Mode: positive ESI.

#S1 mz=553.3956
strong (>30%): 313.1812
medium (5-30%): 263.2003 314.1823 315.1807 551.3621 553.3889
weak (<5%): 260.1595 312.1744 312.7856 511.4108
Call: Ion formula probably C30H58NaO5S+. tR 542 s.
Chance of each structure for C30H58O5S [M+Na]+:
Didodecyl 3,3'-sulphinylbispropionate, CCCCCCCCCCCCOC(=O)CC[S+]([O-])CCC(=O)OCCCCCCCCCCCC, p=35%
other, p=65%

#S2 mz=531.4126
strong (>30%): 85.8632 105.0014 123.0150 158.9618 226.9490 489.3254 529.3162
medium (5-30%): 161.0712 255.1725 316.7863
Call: Ion formula probably C30H59O5S+. Much of the strong signal is not assigned to this ion. tR 542 s.

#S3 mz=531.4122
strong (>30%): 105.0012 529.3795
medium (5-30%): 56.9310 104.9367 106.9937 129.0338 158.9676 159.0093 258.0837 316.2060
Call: Ion formula probably C30H59O5S+. A better scan would help confirm this. Much of the strong signal is not assigned to this ion. tR 541 s.

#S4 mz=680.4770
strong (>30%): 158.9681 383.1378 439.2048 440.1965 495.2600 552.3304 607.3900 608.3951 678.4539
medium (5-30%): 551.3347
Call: Ion formula probably C42H67NO4P+. A better scan would help confirm this. tR 546 s.

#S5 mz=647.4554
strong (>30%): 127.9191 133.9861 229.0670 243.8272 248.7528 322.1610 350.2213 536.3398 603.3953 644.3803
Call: The ion is C42H64O3P+. A better scan would help confirm this. Much of the strong signal is not assigned to this ion. tR 548 s.

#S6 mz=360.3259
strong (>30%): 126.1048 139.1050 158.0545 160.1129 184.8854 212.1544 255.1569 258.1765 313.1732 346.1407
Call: Ion formula probably C22H43NNaO+. This ion alone may not settle the call. Much of the strong signal is not assigned to this ion. tR 541 s.

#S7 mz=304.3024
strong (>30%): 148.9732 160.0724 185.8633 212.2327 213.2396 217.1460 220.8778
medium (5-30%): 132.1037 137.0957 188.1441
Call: Ion formula probably C21H38N+. A better scan would help confirm this. Much of the strong signal is not assigned to this ion. tR 552 s.

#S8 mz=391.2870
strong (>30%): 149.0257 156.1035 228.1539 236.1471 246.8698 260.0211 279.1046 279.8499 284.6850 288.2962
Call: Ion formula probably C24H39O4+. A better scan would help confirm this. Much of the strong signal is not assigned to this ion. tR 583 s.

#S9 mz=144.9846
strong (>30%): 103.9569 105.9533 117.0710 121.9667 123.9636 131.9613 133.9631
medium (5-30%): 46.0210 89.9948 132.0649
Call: Likely inorganic or metal-containing ion. tR 545 s.

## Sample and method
Acquired on: maXis
Sample metadata: run type: standard; extract: methanol; dose: 10 µM
Data set: NIH Pharmacologically Active Library
Repository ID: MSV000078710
